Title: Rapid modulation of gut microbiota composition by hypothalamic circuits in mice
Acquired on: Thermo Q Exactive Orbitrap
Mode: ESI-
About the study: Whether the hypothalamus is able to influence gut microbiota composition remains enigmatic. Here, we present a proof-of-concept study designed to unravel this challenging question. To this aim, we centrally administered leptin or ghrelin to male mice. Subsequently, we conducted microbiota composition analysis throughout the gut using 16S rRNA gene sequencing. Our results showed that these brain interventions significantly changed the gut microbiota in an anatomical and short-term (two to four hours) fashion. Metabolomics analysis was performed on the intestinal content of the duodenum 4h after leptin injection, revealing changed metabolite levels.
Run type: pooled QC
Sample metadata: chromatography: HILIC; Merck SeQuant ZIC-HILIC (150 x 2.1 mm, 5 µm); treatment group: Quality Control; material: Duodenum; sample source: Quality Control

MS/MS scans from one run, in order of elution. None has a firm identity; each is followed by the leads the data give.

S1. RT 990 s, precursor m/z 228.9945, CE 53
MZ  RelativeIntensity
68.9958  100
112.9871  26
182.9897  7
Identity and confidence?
Peaks explained: 182.9897 C3HF6O2-, 68.9958 CF3-. Best ion formula, uncertain: C4H3F6O4-.

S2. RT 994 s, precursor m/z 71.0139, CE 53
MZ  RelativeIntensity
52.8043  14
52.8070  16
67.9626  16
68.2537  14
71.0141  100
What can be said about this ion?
Best ion formula, uncertain: C3H3O2-. Possibly formed in the source.

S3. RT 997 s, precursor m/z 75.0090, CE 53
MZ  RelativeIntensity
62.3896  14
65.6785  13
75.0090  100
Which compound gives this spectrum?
Composition C2H3O3-; not identified further. This scan alone may not settle the call.

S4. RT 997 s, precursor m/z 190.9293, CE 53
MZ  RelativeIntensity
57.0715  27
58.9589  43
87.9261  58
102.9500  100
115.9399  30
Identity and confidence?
Likely inorganic or metal-containing ion.

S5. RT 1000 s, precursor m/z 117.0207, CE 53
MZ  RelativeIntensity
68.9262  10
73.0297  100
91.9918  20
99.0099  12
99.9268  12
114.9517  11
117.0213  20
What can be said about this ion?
Best ion formula, uncertain: C5HN4-. This ion alone may not settle the call.

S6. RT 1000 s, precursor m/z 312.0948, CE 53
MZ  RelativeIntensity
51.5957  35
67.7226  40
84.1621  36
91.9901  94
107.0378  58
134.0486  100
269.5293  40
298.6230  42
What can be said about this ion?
Tentatively Adenosine, Nc1ncnc2c1ncn2C1OC(CO)C(O)C1O (C10H13N5O4, [M+HCOO]-).
Chance of each structure for C10H13N5O4 [M+HCOO]-: Adenosine, Nc1ncnc2c1ncn2C1OC(CO)C(O)C1O (0.68); not listed (0.32)

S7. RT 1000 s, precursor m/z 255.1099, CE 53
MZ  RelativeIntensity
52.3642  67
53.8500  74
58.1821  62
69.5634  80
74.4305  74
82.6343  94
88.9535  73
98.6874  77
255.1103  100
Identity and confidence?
Composition C10H15N4O4-; not identified further. This scan alone may not settle the call. Some main peaks are unassigned, so the spectrum may be mixed.

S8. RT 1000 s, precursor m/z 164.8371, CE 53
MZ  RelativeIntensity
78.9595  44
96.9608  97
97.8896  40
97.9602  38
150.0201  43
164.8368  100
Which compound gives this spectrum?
Likely inorganic or metal-containing ion. The spectrum may be mixed.

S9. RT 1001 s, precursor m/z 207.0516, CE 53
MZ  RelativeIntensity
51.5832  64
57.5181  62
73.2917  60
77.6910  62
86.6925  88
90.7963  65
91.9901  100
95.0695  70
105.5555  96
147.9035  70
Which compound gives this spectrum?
Best ion formula, uncertain: C7H11O7-. This scan alone may not settle the call. Some main peaks are unassigned, so the spectrum may be mixed.

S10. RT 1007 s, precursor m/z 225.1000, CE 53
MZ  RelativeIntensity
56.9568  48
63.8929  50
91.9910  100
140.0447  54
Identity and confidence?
Best ion formula, uncertain: C9H13N4O3-. This scan alone may not settle the call. Some main peaks are unassigned, so the spectrum may be mixed. The spectrum may be mixed.

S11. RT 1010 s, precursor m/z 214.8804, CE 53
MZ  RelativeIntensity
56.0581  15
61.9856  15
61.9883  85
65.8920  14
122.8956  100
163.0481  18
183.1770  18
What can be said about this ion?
Likely inorganic or metal-containing ion.

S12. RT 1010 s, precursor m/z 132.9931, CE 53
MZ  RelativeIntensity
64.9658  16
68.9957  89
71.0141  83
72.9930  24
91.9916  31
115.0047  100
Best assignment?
Small ions: 71.0141 C3H3O2-. The spectrum may be mixed.

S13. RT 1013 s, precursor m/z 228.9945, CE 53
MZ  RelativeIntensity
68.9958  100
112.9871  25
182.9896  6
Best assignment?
Peaks explained: 182.9896 C3HF6O2-, 68.9958 CF3-. Best ion formula, uncertain: C4H3F6O4-.

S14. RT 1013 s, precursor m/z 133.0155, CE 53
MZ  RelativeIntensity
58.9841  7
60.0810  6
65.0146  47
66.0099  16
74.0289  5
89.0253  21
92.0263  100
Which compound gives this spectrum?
Best ion formula, uncertain: C5HN4O-. Some main peaks are unassigned, so the spectrum may be mixed.

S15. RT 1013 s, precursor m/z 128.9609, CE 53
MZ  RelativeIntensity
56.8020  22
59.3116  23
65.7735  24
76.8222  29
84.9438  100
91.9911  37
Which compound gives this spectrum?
Likely inorganic or metal-containing ion. This scan alone may not settle the call. The spectrum may be mixed.

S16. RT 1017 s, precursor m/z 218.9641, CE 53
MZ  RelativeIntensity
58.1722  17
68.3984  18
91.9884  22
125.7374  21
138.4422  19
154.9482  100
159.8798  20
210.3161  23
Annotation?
Likely inorganic or metal-containing ion. This scan alone may not settle the call.

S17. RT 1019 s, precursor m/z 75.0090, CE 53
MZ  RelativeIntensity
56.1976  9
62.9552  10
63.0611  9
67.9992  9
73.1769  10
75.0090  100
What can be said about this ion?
Composition C2H3O3-; not identified further. Possibly formed in the source.

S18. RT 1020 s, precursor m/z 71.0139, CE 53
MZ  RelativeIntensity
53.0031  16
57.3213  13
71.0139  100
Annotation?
Composition C3H3O2-; not identified further. This scan alone may not settle the call.
Chance of each structure for C3H4O2 [M-H]-: Acrylic acid, C=CC(=O)O (0.13); cyclopropene-1,2-diol, OC1=C(O)C1 (0.06); Methyl glyoxal, CC(=O)C=O (0.05); Malondialdehyde, O=CCC=O (0.04); 2-oxabicyclo[1.1.0]butan-1-ol, OC12CC1O2 (0.04); not listed (0.68)

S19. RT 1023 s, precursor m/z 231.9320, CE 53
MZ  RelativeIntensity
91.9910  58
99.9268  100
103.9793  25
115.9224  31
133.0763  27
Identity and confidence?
Likely inorganic or metal-containing ion.
